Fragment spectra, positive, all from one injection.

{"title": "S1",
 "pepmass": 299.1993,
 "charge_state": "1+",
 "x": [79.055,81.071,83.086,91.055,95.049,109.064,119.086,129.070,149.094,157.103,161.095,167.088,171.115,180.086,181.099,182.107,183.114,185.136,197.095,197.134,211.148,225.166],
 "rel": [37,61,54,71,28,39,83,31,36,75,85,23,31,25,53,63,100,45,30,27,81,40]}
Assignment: The ion is C20H27O2+. Retention 10.1 min.

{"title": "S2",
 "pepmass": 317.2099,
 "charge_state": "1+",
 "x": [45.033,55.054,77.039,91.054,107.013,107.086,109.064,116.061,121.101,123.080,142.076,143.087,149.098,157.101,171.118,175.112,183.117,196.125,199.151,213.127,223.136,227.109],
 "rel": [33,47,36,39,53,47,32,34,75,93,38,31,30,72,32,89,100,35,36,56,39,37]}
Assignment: [M+H]+ of C20H28O3; best candidate, uncertain: Gestronol, CC(=O)C1(O)CCC2C3CCC4=CC(=O)CCC4C3CCC21C. Retention 10.1 min.
Peak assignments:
  m/z 45.033 C2H5O+
  m/z 55.054 C4H7+
  m/z 77.039 C6H5+
  m/z 91.054 C7H7+
  m/z 107.086 C8H11+
  m/z 116.061 C9H8+•
  m/z 121.101 C9H13+
  m/z 123.080 C8H11O+
  m/z 157.101 C12H13+
  m/z 171.118 C13H15+
  m/z 175.112 C12H15O+
  m/z 183.117 C14H15+
  m/z 196.125 C15H16+•
  m/z 213.127 C15H17O+
Candidates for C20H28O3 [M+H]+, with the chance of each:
  Gestronol, CC(=O)C1(O)CCC2C3CCC4=CC(=O)CCC4C3CCC21C, p=0.67
  none of these, p=0.33

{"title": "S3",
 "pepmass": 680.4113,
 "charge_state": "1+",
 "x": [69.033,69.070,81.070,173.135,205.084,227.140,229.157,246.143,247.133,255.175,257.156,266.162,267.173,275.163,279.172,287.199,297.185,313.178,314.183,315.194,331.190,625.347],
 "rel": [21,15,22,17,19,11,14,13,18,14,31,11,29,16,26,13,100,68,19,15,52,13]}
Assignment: By mass alone: 81.070 C6H9+, 69.070 C5H9+. Retention 10.1 min.

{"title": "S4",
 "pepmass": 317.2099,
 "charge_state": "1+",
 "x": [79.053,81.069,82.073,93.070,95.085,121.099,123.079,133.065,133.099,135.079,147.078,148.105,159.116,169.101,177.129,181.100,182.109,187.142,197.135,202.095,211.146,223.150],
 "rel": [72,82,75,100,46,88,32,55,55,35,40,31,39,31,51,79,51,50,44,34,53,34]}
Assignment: The ion is C20H29O3+. Retention 10.0 min.

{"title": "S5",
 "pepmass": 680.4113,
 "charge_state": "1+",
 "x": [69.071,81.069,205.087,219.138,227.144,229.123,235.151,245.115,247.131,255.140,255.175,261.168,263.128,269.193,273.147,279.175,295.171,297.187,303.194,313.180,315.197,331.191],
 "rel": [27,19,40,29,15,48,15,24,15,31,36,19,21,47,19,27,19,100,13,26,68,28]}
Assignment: By mass alone: 81.069 C6H9+. Retention 10.1 min.

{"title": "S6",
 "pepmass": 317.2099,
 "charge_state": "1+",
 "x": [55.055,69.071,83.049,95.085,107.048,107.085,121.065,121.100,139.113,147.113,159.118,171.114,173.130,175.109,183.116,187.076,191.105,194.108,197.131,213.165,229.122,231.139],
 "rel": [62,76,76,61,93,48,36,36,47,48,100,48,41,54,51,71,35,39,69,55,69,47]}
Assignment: The ion is C20H29O3+. Retention 10.1 min.

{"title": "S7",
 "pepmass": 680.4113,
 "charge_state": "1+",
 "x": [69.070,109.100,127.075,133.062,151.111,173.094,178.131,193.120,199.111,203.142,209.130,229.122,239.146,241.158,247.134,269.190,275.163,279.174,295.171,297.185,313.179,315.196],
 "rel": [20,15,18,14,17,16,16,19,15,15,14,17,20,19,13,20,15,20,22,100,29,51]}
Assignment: By mass alone: 127.075 C7H11O2+, 69.070 C5H9+. Retention 10.1 min.

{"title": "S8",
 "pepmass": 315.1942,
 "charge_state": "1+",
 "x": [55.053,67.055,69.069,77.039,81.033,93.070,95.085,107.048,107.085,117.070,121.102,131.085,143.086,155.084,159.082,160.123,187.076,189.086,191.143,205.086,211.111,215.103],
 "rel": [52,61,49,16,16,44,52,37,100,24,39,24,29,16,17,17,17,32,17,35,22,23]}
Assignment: The ion is C20H27O3+. Retention 10.0 min.
Peak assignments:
  m/z 55.053 C4H7+
  m/z 67.055 C5H7+
  m/z 69.069 C5H9+
  m/z 77.039 C6H5+
  m/z 81.033 C5H5O+
  m/z 93.070 C7H9+
  m/z 95.085 C7H11+
  m/z 107.048 C7H7O+
  m/z 117.070 C9H9+
  m/z 121.102 C9H13+
  m/z 131.085 C10H11+
  m/z 143.086 C11H11+
  m/z 187.076 C12H11O2+
  m/z 191.143 C13H19O+
  m/z 205.086 C12H13O3+
  m/z 211.111 C15H15O+

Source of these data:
Source: Sandwithia guyanensis
MS platform: 6520 Quadrupole Time-of-Flight LC/MS
Preparation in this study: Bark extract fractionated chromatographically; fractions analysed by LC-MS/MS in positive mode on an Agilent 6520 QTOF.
Fraction: F14
Material: bark
Dataset: Sandwithia guyanensis extract and fractions
Tags: Sandwithia, Euphorbiaceae
Repository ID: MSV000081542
